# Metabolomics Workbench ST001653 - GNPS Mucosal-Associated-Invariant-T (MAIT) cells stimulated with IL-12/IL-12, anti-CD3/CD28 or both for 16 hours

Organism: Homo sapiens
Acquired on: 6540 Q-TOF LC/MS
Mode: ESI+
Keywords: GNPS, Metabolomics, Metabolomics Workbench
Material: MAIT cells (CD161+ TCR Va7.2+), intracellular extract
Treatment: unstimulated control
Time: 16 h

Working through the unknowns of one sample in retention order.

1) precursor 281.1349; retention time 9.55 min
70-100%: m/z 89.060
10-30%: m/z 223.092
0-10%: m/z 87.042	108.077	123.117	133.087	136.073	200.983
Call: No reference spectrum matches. Formula: undetermined. Low-mass fragments fit 123.117 C9H15+, 89.060 C4H9O2+. Often a marker: 89.060 (polyethylene glycol unit); isomers are possible.

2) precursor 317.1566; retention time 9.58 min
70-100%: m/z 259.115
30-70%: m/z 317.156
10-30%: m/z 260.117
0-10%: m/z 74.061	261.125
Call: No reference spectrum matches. Formula: undetermined.

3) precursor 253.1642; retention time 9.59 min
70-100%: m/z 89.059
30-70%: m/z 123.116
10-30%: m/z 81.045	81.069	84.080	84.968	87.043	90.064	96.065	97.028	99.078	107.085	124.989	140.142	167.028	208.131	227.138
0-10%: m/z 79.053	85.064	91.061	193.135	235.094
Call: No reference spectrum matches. Formula: undetermined. Low-mass fragments fit 89.059 C4H9O2+, 81.045 C4H5N2+. Often a marker: 89.059 (polyethylene glycol unit); isomers are possible.

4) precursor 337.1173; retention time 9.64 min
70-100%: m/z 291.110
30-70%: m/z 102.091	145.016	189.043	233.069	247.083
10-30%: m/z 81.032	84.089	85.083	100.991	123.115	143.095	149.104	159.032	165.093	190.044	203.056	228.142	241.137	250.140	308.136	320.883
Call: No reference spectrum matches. Candidate ion formulas, none certain: C11H21N4O6S+ (67% of fragment height).

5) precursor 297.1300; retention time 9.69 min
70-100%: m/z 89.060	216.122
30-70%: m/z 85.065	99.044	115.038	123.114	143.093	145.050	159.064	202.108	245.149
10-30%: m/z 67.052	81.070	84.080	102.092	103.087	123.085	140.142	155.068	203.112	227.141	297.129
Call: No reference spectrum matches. Candidate ion formulas, none certain: C11H17N6O4+ (63% of fragment height). Low-mass fragments fit 115.038 C5H7O3+, 103.087 C4H11N2O+, 89.060 C4H9O2+, 85.065 C5H9O+, 81.070 C6H9+. Often a marker: 89.060 (polyethylene glycol unit); isomers are possible.

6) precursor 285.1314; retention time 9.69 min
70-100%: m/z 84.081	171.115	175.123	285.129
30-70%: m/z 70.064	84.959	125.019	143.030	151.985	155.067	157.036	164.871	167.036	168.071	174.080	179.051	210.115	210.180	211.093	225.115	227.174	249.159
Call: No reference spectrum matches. Formula: undetermined. Low-mass fragments fit 84.081 C5H10N+, 70.064 C4H8N+. Often a marker: 84.081 (lysine or pipecolate immonium), 70.064 (proline immonium); isomers are possible.

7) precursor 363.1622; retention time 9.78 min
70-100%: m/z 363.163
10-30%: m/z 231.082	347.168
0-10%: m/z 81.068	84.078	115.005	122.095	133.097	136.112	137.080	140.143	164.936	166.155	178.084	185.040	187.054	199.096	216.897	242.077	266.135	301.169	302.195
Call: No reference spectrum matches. Formula: undetermined. Low-mass fragments fit 140.143 C9H18N+, 136.112 C9H14N+, 133.097 C5H13N2O2+.

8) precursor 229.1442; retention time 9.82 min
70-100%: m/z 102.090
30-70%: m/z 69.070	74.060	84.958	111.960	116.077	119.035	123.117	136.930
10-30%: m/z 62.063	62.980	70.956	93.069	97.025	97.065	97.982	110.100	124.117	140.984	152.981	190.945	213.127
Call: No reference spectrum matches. Formula: undetermined. Low-mass fragments fit 123.117 C9H15+, 97.065 C6H9O+, 93.069 C7H9+, 69.070 C5H9+.

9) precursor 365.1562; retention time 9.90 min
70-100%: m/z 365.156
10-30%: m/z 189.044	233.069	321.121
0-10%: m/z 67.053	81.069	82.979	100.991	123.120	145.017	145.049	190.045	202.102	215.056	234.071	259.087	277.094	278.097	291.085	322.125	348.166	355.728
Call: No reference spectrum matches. Formula: undetermined. Low-mass fragments fit 81.069 C6H9+.

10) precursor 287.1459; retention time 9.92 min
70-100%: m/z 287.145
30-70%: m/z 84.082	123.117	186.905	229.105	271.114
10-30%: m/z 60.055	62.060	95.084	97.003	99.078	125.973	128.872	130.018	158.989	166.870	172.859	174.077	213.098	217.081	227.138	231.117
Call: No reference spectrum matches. Formula: undetermined. Low-mass fragments fit 123.117 C9H15+, 95.084 C7H11+, 62.060 C2H8NO+.

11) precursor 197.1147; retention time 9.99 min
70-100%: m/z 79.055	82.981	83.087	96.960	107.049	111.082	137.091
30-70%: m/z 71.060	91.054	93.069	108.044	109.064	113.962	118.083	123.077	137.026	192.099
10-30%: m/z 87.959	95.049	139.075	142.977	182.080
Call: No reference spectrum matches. Formula: undetermined.

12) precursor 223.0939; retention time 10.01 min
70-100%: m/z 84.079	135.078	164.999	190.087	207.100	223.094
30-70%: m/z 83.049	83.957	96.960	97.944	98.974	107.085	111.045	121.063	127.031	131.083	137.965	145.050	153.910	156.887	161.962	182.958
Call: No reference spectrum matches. Formula: undetermined. Low-mass fragments fit 107.085 C8H11+, 83.049 C5H7O+.

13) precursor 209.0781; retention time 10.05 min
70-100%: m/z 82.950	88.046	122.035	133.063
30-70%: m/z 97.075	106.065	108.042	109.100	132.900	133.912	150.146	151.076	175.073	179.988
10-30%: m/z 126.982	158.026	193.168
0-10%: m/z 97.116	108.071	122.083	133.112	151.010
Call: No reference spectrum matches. Formula: undetermined. Low-mass fragments fit 106.065 C7H8N+, 97.075 C5H9N2+.

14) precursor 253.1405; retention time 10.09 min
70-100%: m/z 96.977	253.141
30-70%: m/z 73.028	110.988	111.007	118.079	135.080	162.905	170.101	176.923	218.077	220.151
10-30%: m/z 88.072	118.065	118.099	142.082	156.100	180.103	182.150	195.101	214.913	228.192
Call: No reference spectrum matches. Formula: undetermined. Low-mass fragments fit 118.065 C8H8N+, 73.028 C3H5O2+.

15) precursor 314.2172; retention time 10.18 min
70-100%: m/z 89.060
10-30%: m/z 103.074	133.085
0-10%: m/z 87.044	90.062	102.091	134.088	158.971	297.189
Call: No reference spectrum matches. Formula: undetermined. Low-mass fragments fit 89.060 C4H9O2+, 87.044 C4H7O2+. Often a marker: 89.060 (polyethylene glycol unit); isomers are possible.

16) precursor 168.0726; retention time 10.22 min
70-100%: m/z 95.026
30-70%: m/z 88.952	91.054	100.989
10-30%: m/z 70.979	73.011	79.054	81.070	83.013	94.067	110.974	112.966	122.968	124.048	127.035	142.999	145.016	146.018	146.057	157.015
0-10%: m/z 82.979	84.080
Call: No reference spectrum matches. Formula: undetermined. Low-mass fragments fit 91.054 C7H7+. Often a marker: 91.054 (benzyl or tropylium); isomers are possible.

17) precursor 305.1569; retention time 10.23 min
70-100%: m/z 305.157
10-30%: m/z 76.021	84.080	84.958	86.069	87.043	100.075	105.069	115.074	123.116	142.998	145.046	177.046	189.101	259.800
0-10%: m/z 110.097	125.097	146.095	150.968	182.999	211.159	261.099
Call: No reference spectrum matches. Formula: undetermined. Low-mass fragments fit 146.095 C10H12N+, 125.097 C8H13O+, 123.116 C9H15+, 105.069 C8H9+, 87.043 C4H7O2+, 84.080 C5H10N+. Often a marker: 84.080 (lysine or pipecolate immonium); isomers are possible.

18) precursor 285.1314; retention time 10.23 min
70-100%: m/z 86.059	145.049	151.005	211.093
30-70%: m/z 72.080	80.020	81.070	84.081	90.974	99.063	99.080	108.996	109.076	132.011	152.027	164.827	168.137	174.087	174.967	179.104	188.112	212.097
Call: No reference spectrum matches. Formula: undetermined. Low-mass fragments fit 109.076 C6H9N2+, 86.059 C4H8NO+, 84.081 C5H10N+, 81.070 C6H9+. Often a marker: 84.081 (lysine or pipecolate immonium); isomers are possible.

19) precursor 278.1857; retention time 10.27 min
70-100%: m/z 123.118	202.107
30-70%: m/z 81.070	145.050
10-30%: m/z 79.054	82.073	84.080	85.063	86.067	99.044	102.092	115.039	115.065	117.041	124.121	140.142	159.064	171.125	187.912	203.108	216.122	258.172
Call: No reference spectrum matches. Formula: undetermined. Low-mass fragments fit 102.092 C5H12NO+, 99.044 C5H7O2+, 84.080 C5H10N+, 81.070 C6H9+, 79.054 C6H7+. Often a marker: 84.080 (lysine or pipecolate immonium); isomers are possible.

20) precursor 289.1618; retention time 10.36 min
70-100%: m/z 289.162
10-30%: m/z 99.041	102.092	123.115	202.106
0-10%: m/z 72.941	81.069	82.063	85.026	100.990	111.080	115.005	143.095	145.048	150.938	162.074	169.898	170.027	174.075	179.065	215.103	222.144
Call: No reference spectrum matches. Formula: undetermined. Low-mass fragments fit 102.092 C5H12NO+, 81.069 C6H9+.

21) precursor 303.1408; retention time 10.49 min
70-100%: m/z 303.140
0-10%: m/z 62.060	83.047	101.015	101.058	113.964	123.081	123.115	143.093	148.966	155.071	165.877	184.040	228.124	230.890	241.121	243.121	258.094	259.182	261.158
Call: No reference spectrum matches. Formula: undetermined. Low-mass fragments fit 123.081 C8H11O+, 62.060 C2H8NO+.

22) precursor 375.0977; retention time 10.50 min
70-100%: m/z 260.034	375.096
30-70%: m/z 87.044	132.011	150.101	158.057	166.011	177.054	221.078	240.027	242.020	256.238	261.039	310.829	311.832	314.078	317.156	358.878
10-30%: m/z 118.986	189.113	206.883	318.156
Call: Ion C16H20N2NaO5S+, likely [M+Na]+ of C16H20N2O5S; structure open. Class: Carboxylic acids and derivatives. Another ion of the same compound would help confirm this. (p = 0.89).
Peaks: 87.044 = C4H7O2+; 132.011 = C4H6NO2S+; 158.057 = C8H9NNaO+; 166.011 = C5H5NNaO4+; 177.054 = C10H9O3+ (loss of C6H11N2NaO2S); 189.113 = C9H17O4+ (loss of C7H3N2NaOS); 221.078 = C10H14NaO4+ (loss of C6H6N2OS); 240.027 = C11H7NNaO4+ (loss of C5H13NOS); 260.034 = C11H11NNaO3S+ (loss of C5H9NO2); 375.096 = precursor
